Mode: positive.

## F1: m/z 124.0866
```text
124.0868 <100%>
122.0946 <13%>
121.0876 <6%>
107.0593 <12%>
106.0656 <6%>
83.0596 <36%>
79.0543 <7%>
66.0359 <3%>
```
Composition C6H10N3+; not identified further. May be an in-source fragment. Retention time: 12.2 min.

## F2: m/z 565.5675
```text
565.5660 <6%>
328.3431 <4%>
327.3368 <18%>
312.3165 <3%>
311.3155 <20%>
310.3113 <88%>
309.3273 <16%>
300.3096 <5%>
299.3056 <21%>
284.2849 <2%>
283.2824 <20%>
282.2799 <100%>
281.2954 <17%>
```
[M+H]+ of C36H72N2O2; probably N-[2-(hexadecanoylamino)ethyl]octadecanamide, CCCCCCCCCCCCCCCCCC(=O)NCCNC(=O)CCCCCCCCCCCCCCC or a near isomer. Class: Fatty Acyls. Confidence 0.73. Retention time: 10.2 min.
Peak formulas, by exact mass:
565.5660 precursor
327.3368 C20H43N2O+
309.3273 C20H41N2+
299.3056 C18H39N2O+
282.2799 C18H36NO+
281.2954 C18H37N2+
Structure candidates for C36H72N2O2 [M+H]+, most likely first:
N-[2-(hexadecanoylamino)ethyl]octadecanamide, CCCCCCCCCCCCCCCCCC(=O)NCCNC(=O)CCCCCCCCCCCCCCC (0.73)
not listed (0.27)

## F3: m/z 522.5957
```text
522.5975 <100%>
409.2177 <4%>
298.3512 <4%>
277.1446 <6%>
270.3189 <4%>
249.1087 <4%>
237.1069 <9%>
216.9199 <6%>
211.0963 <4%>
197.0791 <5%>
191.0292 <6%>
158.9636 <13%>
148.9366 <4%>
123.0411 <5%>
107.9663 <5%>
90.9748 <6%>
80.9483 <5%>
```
Ion formula probably C36H76N+. A better scan would help confirm this. Retention time: 12.0 min.

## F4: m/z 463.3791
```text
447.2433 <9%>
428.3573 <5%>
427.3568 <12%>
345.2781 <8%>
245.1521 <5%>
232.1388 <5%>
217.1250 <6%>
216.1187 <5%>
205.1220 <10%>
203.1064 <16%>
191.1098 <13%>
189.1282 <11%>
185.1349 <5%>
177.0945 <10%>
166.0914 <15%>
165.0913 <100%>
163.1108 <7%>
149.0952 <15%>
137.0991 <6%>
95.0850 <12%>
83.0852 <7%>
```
Ion C29H51O4+, likely [M+H]+ of C29H50O4; structure open. Class: Prenol lipids. Confidence 0.73. Retention time: 8.5 min.
Peak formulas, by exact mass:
427.3568 C29H47O2+
345.2781 C23H37O2+
205.1220 C13H17O2+
203.1064 C13H15O2+
189.1282 C13H17O+
165.0913 C10H13O2+
163.1108 C11H15O+
149.0952 C10H13O+
95.0850 C7H11+
83.0852 C6H11+
Structure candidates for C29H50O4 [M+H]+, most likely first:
Cc1c(C)c2c(c(C)c1O)CCC(C)(CCCC(C)CC(O)CC(C)CCCC(C)(C)O)O2 (0.10)
not listed (0.90)

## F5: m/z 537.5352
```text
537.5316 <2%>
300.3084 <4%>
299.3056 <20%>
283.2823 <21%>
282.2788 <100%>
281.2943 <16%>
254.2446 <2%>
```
[M+H]+ of C34H68N2O2; a weak lead is N-[2-(hexadecanoylamino)ethyl]hexadecanamide, CCCCCCCCCCCCCCCC(=O)NCCNC(=O)CCCCCCCCCCCCCCC or something close to it. Class: Fatty Acyls. Confidence 0.68. Retention time: 11.6 min.
Peak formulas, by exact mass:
537.5316 precursor
299.3056 C18H39N2O+
282.2788 C18H36NO+
281.2943 C18H37N2+
Structure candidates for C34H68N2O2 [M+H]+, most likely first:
N-[2-(hexadecanoylamino)ethyl]hexadecanamide, CCCCCCCCCCCCCCCC(=O)NCCNC(=O)CCCCCCCCCCCCCCC (0.68)
not listed (0.32)

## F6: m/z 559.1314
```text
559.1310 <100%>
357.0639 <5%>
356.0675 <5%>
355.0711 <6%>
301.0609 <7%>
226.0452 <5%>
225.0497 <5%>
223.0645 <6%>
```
Likely siloxane background ion. A better scan would help confirm this. Confidence 0.93. Retention time: 8.6 min.

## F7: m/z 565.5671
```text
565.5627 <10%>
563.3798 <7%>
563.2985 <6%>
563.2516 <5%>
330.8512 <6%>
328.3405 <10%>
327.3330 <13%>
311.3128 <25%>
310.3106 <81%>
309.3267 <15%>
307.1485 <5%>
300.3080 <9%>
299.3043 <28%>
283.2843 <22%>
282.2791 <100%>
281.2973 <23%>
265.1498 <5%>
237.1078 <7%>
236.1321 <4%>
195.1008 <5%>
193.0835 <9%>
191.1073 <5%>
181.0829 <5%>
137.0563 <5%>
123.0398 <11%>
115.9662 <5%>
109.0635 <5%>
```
[M+H]+ of C36H72N2O2; probably N-[2-(hexadecanoylamino)ethyl]octadecanamide, CCCCCCCCCCCCCCCCCC(=O)NCCNC(=O)CCCCCCCCCCCCCCC or a near isomer. Class: Fatty Acyls. A better scan would help confirm this. Confidence 0.74. Retention time: 10.8 min.
Peak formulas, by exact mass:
565.5627 precursor
310.3106 C20H40NO+
309.3267 C20H41N2+
282.2791 C18H36NO+
Structure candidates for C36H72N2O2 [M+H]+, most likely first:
N-[2-(hexadecanoylamino)ethyl]octadecanamide, CCCCCCCCCCCCCCCCCC(=O)NCCNC(=O)CCCCCCCCCCCCCCC (0.74)
not listed (0.26)

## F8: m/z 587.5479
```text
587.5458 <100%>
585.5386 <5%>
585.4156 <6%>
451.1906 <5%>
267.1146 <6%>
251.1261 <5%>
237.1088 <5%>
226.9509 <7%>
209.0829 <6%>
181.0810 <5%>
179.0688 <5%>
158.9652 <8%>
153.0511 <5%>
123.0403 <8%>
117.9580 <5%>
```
Composition C36H72N2NaO2+; not identified further. This ion alone may not settle the call. Retention time: 11.8 min.

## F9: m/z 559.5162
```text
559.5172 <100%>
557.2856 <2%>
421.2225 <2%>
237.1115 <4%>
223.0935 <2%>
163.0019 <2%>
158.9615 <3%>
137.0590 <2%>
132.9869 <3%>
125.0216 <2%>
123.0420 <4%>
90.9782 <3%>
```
Likely inorganic or metal-containing ion. A better scan would help confirm this. Confidence 0.74. Retention time: 12.0 min.

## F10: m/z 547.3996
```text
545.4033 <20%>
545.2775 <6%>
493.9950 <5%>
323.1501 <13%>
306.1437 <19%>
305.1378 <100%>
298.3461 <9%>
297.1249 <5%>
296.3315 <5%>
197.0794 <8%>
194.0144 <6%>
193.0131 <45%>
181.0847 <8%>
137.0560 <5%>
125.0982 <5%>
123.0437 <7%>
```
Ion C33H55O6+, likely [M+H]+ of C33H54O6; structure open. Class: Benzene and substituted derivatives. Confidence 0.97. Retention time: 10.9 min.
Peak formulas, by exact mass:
305.1378 C17H21O5+
193.0131 C9H5O5+
123.0437 C7H7O2+
Structure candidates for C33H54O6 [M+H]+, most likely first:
Tris(2-ethylhexyl)trimellitate, CCCCC(CC)COC(=O)c1ccc(C(=O)OCC(CC)CCCC)c(C(=O)OCC(CC)CCCC)c1 (0.27)
trioctyl benzene-1,2,4-tricarboxylate, CCCCCCCCOC(=O)c1ccc(C(=O)OCCCCCCCC)c(C(=O)OCCCCCCCC)c1 (0.19)
tris(6-methylheptyl) benzene-1,2,4-tricarboxylate, CC(C)CCCCCOC(=O)c1ccc(C(=O)OCCCCCC(C)C)c(C(=O)OCCCCCC(C)C)c1 (0.05)
trioctan-2-yl benzene-1,2,4-tricarboxylate, CCCCCCC(C)OC(=O)c1ccc(C(=O)OC(C)CCCCCC)c(C(=O)OC(C)CCCCCC)c1 (0.04)
not listed (0.45)

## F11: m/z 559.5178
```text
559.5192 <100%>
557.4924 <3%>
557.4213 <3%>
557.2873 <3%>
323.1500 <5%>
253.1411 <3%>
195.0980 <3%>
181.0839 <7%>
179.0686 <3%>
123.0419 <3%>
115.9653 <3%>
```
Composition C34H68N2NaO2+; not identified further. This ion alone may not settle the call. Retention time: 11.6 min.

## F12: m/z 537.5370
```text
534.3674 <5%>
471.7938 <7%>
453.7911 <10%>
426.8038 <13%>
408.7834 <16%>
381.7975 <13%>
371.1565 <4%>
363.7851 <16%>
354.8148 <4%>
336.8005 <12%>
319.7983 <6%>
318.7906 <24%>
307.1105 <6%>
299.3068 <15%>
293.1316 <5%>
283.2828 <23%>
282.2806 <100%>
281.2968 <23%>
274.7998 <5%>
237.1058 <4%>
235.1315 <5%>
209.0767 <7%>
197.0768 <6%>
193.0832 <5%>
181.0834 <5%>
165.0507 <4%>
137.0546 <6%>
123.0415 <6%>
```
Ion formula probably C34H69N2O2+. A better scan would help confirm this. Retention time: 11.0 min.

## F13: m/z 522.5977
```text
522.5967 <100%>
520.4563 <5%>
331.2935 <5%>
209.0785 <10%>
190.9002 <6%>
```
Ion formula probably C36H76N+. Retention time: 9.3 min.

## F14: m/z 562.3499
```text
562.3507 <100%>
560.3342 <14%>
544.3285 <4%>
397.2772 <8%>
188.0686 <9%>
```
Composition C33H49NNaO5+; not identified further. Retention time: 6.6 min.

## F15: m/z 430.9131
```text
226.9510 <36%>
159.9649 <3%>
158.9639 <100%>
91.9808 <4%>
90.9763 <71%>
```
Probably not a sample metabolite as such: salt cluster ion, C6H6O12Na7+. Confidence 0.84. Retention time: 12.2 min.

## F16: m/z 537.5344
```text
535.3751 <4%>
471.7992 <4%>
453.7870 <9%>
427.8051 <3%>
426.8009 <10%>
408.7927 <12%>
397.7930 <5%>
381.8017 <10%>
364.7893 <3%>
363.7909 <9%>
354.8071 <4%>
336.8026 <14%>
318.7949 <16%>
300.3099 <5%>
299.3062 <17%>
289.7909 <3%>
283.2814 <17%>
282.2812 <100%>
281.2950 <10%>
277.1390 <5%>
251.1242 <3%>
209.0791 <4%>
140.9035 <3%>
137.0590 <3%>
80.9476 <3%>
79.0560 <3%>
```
Composition C34H69N2O2+; not identified further. Retention time: 10.3 min.

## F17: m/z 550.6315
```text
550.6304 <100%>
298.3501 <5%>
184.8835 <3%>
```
Likely siloxane background ion. A better scan would help confirm this. Confidence 0.89. Retention time: 8.4 min.

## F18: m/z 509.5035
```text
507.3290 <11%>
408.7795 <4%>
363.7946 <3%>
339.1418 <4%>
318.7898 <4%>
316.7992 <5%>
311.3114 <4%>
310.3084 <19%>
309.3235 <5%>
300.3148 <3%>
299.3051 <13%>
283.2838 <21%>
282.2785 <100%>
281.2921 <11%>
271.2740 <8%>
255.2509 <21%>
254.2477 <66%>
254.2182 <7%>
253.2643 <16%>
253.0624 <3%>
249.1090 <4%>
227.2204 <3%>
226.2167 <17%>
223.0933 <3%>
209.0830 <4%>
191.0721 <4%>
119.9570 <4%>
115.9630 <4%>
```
[M+H]+ of C32H64N2O2; a weak lead is N-[2-(tetradecanoylamino)ethyl]hexadecanamide, CCCCCCCCCCCCCCCC(=O)NCCNC(=O)CCCCCCCCCCCCC or something close to it. A better scan would help confirm this. Confidence 0.59. Retention time: 10.8 min.
Peak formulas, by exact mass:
299.3051 C18H39N2O+
282.2785 C18H36NO+
271.2740 C16H35N2O+
254.2477 C16H32NO+
253.2643 C16H33N2+
226.2167 C14H28NO+
Structure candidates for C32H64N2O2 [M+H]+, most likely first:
N-[2-(tetradecanoylamino)ethyl]hexadecanamide, CCCCCCCCCCCCCCCC(=O)NCCNC(=O)CCCCCCCCCCCCC (0.59)
not listed (0.41)

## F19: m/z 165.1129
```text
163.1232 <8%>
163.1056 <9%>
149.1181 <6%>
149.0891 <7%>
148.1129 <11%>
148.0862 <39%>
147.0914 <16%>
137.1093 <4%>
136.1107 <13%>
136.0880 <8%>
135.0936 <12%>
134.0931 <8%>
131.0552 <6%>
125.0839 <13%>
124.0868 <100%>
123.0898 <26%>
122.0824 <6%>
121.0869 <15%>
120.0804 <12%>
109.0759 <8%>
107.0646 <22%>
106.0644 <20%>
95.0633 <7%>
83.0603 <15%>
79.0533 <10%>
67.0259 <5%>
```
Ion formula probably C8H13N4+. A better scan would help confirm this. Confidence 0.79. Retention time: 12.2 min.
Peak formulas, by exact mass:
148.0862 C8H10N3+
124.0868 C6H10N3+
109.0759 C6H9N2+
106.0644 C7H8N+
83.0603 C4H7N2+
79.0533 C6H7+

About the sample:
Source: Acinonyx jubatus
MS platform: maXis
Run details: method: C18 positive ESI maXis; health: healthy; material: feces; treatment: diet change to new meat diet; time: Pre-transition
Data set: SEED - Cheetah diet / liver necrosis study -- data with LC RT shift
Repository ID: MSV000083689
